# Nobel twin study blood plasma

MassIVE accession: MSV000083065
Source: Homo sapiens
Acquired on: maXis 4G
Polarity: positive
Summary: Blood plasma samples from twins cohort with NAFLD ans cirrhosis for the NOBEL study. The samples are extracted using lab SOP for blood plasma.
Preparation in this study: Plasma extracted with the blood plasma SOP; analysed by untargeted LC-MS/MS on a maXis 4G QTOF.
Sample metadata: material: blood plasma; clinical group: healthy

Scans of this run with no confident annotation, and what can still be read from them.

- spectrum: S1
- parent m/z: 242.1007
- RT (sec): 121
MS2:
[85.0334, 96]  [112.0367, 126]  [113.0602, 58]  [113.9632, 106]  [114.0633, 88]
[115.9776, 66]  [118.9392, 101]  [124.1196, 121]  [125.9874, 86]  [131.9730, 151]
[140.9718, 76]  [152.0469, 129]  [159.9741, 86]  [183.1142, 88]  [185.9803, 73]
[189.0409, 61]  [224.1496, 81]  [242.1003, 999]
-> Ion formula C9H17NNaO5+; adduct and structure open. This ion alone may not settle the call.

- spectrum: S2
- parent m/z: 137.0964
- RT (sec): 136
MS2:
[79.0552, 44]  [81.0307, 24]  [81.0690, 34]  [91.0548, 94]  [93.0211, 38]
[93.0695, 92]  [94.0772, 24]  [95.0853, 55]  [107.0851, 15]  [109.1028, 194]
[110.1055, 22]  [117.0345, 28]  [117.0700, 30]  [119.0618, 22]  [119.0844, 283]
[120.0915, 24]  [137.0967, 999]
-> Ion formula C9H13O+; adduct and structure open. Possibly formed in the source.

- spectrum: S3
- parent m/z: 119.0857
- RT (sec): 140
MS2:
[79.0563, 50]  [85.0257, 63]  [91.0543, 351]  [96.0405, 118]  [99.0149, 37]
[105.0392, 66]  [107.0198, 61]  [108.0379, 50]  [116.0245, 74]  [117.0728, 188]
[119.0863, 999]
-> Ion formula C9H11+; adduct and structure open.

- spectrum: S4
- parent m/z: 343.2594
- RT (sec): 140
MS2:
[110.0725, 24]  [113.9826, 30]  [132.0106, 24]  [136.1171, 32]  [137.0975, 77]
[154.1226, 257](C9H16NO+)  [155.1241, 44]  [167.9528, 35]  [169.0960, 24]  [172.1343, 999](C9H18NO2+)
[173.1368, 104]  [234.0273, 26]  [263.1133, 25]  [265.0630, 24]  [278.9788, 27]
[324.0846, 29]  [325.0557, 28]  [334.6768, 39]
-> Best ion formula, uncertain: C18H35N2O4+. This ion alone may not settle the call.

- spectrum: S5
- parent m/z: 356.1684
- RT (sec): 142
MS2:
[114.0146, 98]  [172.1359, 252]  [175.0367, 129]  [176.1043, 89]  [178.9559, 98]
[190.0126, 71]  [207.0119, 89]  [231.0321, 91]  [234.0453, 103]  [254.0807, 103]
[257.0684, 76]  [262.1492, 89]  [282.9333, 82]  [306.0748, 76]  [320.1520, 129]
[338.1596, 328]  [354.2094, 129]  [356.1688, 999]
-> Ion formula C15H27NNaO7+; adduct and structure open. This ion alone may not settle the call.

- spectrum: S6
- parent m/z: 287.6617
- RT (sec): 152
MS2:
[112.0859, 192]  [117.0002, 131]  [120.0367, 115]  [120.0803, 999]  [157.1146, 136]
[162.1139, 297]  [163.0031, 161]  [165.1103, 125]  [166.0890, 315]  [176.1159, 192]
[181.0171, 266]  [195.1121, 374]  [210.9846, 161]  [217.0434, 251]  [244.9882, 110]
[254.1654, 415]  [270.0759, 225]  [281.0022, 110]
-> Unknown.

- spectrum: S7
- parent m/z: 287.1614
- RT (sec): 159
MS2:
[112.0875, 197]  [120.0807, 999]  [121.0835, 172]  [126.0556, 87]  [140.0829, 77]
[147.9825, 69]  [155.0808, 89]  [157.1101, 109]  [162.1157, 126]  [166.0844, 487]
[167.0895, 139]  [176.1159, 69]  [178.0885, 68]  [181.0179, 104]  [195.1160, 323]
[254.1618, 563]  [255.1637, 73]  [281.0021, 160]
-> Small ions: 126.0556 C6H8NO2+, 120.0807 C8H10N+. Often a marker: 120.0807 (phenylalanine immonium); isomers are possible.

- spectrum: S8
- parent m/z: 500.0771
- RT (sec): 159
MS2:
[101.0715, 52]  [117.8805, 42]  [131.0378, 48]  [140.0525, 345](C7H10NS+)  [141.0559, 44]
[142.0464, 72]  [157.0054, 175](C7H6ClO2+)  [158.9998, 104]  [175.0990, 64]  [175.8461, 43]
[185.0011, 999](C8H6ClO3+)  [186.0083, 62]  [186.9985, 273](C8H8ClOS+)  [253.1977, 42]  [289.0624, 51](C16H14ClO3+)
[326.0053, 47](C13H9ClNO7+)  [389.0562, 52]  [500.0785, 362](C21H23ClNO9S+ (precursor))
-> Best ion formula, uncertain: C21H23ClNO9S+.
Candidates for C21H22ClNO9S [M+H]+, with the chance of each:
- 0.11 O=C(O)C1OC(OC(=O)C(c2c(O)cccc2Cl)N2CCc3sccc3C2)C(O)C(O)C1O (in silico)
- 0.89 something else

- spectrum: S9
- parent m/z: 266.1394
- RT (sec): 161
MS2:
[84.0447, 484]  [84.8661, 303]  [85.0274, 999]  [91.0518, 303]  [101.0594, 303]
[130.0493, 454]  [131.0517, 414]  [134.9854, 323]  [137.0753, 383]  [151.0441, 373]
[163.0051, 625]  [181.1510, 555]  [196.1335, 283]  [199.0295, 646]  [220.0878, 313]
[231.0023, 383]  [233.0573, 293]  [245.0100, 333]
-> Best ion formula, uncertain: C14H20NO4+. This scan alone may not settle the call. Some main peaks are unassigned, so the spectrum may be mixed.

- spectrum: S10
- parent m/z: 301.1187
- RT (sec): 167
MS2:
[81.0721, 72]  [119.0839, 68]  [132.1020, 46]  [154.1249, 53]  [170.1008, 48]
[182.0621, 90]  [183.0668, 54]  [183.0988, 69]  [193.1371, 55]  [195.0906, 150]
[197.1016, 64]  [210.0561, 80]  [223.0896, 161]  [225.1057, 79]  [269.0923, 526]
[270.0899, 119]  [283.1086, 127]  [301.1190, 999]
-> Likely formula C16H16N2O4 ([M+H]+, ion C16H17N2O4+).

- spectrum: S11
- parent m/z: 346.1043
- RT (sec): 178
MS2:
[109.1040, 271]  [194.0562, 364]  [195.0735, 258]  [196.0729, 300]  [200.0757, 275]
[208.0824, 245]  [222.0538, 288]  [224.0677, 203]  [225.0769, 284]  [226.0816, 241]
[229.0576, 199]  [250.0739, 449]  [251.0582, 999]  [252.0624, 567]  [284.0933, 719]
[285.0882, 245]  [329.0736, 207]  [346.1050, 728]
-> Candidate ion formulas, none certain: C16H16N3O6+, score 0.44.

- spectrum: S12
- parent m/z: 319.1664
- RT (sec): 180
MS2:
[85.0288, 449](C4H5O2+)  [120.0838, 101]  [123.0990, 86]  [130.0650, 820](C9H8N+)  [149.0163, 88]
[157.0881, 90](C11H11N+•)  [158.0912, 84]  [176.0711, 110](C10H10NO2+)  [180.0833, 97]  [209.0753, 101]
[212.9887, 92]  [260.0696, 99]  [267.1727, 84]  [287.0892, 90]  [297.0985, 82]
[307.7759, 103]  [317.1796, 133]  [319.1663, 999](C17H23N2O4+ (precursor))
-> Best ion formula, uncertain: C17H23N2O4+. This scan alone may not settle the call.
Candidates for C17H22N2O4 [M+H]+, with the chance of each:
- 0.23 C[N+](C)(C)CC(CC(=O)[O-])OC(=O)Cc1c[nH]c2ccccc12
- 0.77 something else

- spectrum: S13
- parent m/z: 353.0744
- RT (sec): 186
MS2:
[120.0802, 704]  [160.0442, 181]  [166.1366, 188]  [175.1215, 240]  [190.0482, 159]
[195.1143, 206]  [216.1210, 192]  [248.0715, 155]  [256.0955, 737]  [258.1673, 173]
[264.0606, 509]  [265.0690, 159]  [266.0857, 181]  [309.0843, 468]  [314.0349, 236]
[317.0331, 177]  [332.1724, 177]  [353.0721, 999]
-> Mass differences fit CO2 to 309.0843.

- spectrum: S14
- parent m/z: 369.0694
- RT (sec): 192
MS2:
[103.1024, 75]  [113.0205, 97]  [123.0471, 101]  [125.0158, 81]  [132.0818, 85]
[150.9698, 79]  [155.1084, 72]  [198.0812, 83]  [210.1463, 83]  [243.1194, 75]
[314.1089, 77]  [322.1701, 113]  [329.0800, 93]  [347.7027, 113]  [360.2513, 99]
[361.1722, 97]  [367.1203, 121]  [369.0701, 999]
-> Ion formula C16H14N2NaO7+; adduct and structure open. This ion alone may not settle the call.

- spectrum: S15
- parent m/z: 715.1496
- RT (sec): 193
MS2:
[134.0450, 28]  [163.1114, 24]  [222.0544, 50]  [229.0213, 25]  [245.0743, 24]
[251.0581, 70]  [257.0209, 26]  [281.0038, 27]  [302.1709, 31]  [325.0869, 38]
[347.0866, 227]  [348.0931, 75](C13H18NO10+)  [361.0250, 26]  [367.1770, 32]  [369.0714, 999]
[370.0782, 132](C15H16NO10+)  [463.1799, 29]  [646.0625, 27]
-> Best ion formula, uncertain: C32H28N4NaO14+. This ion alone may not settle the call.

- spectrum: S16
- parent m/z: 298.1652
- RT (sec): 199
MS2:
[97.0291, 65](C5H5O2+)  [138.1300, 72]  [154.1219, 193]  [166.1233, 999](C10H16NO+)  [167.1243, 99]
[206.1544, 91](C13H20NO+ loss of C2H4O4)  [222.0567, 194]  [223.0568, 45]  [234.1523, 42]  [250.1443, 361](C14H20NO3+ loss of CH4O2)
[251.0577, 155]  [262.1442, 580](C15H20NO3+ loss of 2 H2O)  [263.1462, 91]  [265.1567, 40]  [280.1527, 532]
[281.1582, 123]  [296.1694, 40]  [298.1670, 645](C15H24NO5+ (precursor))
-> Ion formula C15H24NO5+; adduct and structure open. This scan alone may not settle the call.

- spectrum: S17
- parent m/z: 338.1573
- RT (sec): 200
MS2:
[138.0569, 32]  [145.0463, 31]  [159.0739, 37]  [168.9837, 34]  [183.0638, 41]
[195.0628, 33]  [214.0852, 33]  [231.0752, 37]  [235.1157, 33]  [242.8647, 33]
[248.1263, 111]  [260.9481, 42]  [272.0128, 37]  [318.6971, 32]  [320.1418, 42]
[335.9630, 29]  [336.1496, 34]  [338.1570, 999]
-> Ion formula C15H25NNaO6+; adduct and structure open. This ion alone may not settle the call.

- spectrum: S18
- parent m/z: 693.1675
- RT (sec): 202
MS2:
[188.0715, 25]  [194.0596, 33]  [212.0724, 22]  [222.0552, 421](C14H8NO2+)  [223.0581, 99]
[251.0584, 613](C15H9NO3+•)  [252.0612, 131]  [297.0499, 88](C15H9N2O5+)  [315.0595, 42]  [329.0804, 26]
[347.0871, 999]  [348.0917, 157]  [349.0929, 35]  [352.1685, 21]
-> Best ion formula, uncertain: C32H29N4O14+. This ion alone may not settle the call.

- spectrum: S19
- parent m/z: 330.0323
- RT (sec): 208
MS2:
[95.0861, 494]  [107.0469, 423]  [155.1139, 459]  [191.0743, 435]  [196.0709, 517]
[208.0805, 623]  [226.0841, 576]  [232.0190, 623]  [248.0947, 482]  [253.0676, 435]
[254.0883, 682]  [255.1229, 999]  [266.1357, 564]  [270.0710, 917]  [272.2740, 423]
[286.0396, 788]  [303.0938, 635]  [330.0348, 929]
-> Ion formula C15H14ClNNaO2S+; adduct and structure open. This ion alone may not settle the call.

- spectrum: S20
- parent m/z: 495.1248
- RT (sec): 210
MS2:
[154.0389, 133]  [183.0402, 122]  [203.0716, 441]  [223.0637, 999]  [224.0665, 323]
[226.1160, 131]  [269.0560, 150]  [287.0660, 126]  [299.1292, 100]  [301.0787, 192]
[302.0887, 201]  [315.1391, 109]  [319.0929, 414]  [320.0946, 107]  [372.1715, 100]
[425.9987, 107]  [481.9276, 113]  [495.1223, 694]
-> Mass differences fit C6H8O6 to 319.0929.

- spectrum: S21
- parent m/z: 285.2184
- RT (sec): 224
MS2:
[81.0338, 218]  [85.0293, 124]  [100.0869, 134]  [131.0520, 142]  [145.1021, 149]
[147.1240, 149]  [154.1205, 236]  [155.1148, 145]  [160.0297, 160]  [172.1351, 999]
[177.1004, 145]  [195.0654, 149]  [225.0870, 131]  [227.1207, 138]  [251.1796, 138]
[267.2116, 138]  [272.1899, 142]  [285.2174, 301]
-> Small ions: 85.0293 C4H5O2+, 81.0338 C5H5O+.

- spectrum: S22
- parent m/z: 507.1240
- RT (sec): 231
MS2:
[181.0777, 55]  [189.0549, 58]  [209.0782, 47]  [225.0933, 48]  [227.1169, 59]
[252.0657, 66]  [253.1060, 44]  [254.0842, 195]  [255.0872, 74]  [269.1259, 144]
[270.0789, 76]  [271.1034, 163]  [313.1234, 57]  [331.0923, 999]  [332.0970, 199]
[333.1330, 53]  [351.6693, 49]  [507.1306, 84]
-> Mass differences fit C6H8O6 to 331.0923.

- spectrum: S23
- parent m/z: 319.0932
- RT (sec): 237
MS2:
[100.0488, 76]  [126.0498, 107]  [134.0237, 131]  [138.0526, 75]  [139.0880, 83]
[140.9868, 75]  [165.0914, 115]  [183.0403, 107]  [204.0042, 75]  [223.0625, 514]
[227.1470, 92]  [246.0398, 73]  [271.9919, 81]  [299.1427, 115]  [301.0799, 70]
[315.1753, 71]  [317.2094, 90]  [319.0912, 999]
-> Candidate ion formulas, none certain: C15H15N2O6+, score 0.63. If right, neutral C15H14N2O6, [M+H]+. Assuming C15H15N2O6+: peaks explained: 246.0398 C12H8NO5+, 183.0403 C7H7N2O4+, 134.0237 C7H4NO2+.

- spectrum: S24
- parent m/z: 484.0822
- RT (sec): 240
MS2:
[86.0983, 53]  [125.0141, 106]  [141.0097, 51](C7H6ClO+)  [152.0269, 181](C8H7ClN+)  [154.0240, 48]
[198.0336, 200]  [200.0289, 70](C9H11ClNS+)  [269.0912, 69]  [308.0519, 139](C15H15ClNO2S+)  [310.0489, 168](C14H13ClNO5+)
[330.0546, 66](C17H13ClNO4+)  [338.0441, 322](C15H13ClNO6+)  [356.0613, 84]  [357.0676, 67](C18H15NO5S+•)  [374.0706, 184](C18H16NO6S+)
[376.0606, 53]  [383.0229, 56](C16H14ClNO6S+•)  [484.0834, 999](C21H23ClNO8S+ (precursor))
-> Likely O=C(O)C1OC(OC(=O)C(c2ccccc2Cl)N2CCc3sccc3C2)C(O)C(O)C1O or a close isomer (C21H22ClNO8S, [M+H]+).
Candidates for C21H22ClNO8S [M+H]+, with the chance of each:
- 0.81 O=C(O)C1OC(OC(=O)C(c2ccccc2Cl)N2CCc3sccc3C2)C(O)C(O)C1O
- 0.19 something else

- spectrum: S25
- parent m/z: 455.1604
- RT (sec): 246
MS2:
[149.0259, 91]  [167.0795, 85]  [178.0847, 77]  [180.0809, 162](C13H10N+)  [191.0732, 111](C14H9N+•)
[192.0694, 107](C13H8N2+•)  [205.0751, 117](C8H14ClN2O2+)  [206.0814, 213]  [207.0934, 999](C13H16Cl+)  [235.0984, 399](C14H11N4+)
[258.1063, 79]  [331.1355, 128](C19H22ClNO2+•)  [375.1124, 250](C20H16ClN6+ loss of C2H8O3)  [377.1177, 118](C21H18ClN4O+ loss of CH6N2O2)  [378.1173, 101]
[393.1270, 108]  [401.1730, 75](C22H21N6O2+ loss of H3ClO)  [438.1595, 91]
-> Best ion formula, uncertain: C22H24ClN6O3+. Class: Azoles.
